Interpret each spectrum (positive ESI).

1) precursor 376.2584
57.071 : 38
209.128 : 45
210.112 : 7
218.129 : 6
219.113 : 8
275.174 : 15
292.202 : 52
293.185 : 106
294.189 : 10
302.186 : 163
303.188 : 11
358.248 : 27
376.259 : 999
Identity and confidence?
Likely CC(C)(C)C(=O)Nc1cc(NC(=O)C(C)(C)C)cc(NC(=O)C(C)(C)C)c1 (C21H33N3O3, [M+H]+). Class: Benzene and substituted derivatives. Elutes at 1150 s.
Peak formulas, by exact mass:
- 57.071 C4H9+ from *C(C)(C)C
- 209.128 C11H17N2O2+
- 210.112 C11H16NO3+
- 219.113 C12H15N2O2+
- 275.174 C16H23N2O2+ from *c1cc(NC(=O)C(C)(C)C)cc(NC(=O)C(C)(C)C)c1
- 292.202 C16H26N3O2+ from *Nc1cc(NC(=O)C(C)(C)C)cc(NC(=O)C(C)(C)C)c1
- 293.185 C16H25N2O3+
- 302.186 C17H24N3O2+
- 358.248 C21H32N3O2+
- 376.259 C21H34N3O3+ precursor
Structure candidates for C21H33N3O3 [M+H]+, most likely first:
- CC(C)(C)C(=O)Nc1cc(NC(=O)C(C)(C)C)cc(NC(=O)C(C)(C)C)c1: 76%
- other: 24%

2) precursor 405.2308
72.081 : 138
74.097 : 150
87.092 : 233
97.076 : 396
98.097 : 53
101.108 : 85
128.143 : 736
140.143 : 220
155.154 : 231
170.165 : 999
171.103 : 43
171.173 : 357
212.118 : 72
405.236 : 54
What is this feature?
Likely formula C21H32N4O2S ([M+H]+, ion C21H33N4O2S+). Elutes at 1150 s.
Peak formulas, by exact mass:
- 72.081 C4H10N+
- 74.097 C4H12N+
- 87.092 C4H11N2+
- 97.076 C5H9N2+
- 98.097 C6H12N+
- 101.108 C5H13N2+
- 128.143 C8H18N+
- 140.143 C9H18N+
- 155.154 C9H19N2+
- 170.165 C9H20N3+
- 212.118 C13H14N3+
- 405.236 C21H33N4O2S+ precursor

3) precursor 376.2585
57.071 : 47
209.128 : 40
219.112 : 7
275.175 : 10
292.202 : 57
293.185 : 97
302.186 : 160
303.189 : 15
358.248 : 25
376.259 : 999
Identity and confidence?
Likely CC(C)(C)C(=O)Nc1cc(NC(=O)C(C)(C)C)cc(NC(=O)C(C)(C)C)c1 (C21H33N3O3, [M+H]+). Class: Benzene and substituted derivatives. Elutes at 1151 s.
Peak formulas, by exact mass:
- 57.071 C4H9+ from *C(C)(C)C
- 209.128 C11H17N2O2+
- 219.112 C12H15N2O2+
- 275.175 C16H23N2O2+ from *c1cc(NC(=O)C(C)(C)C)cc(NC(=O)C(C)(C)C)c1
- 292.202 C16H26N3O2+ from *Nc1cc(NC(=O)C(C)(C)C)cc(NC(=O)C(C)(C)C)c1
- 293.185 C16H25N2O3+
- 302.186 C17H24N3O2+
- 358.248 C21H32N3O2+
- 376.259 C21H34N3O3+ precursor
Structure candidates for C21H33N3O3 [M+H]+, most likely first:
- CC(C)(C)C(=O)Nc1cc(NC(=O)C(C)(C)C)cc(NC(=O)C(C)(C)C)c1: 76%
- other: 24%

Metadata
Source given for the study: environmental samples
Method: carbonyl derivatization
Material: fracking fluid
Data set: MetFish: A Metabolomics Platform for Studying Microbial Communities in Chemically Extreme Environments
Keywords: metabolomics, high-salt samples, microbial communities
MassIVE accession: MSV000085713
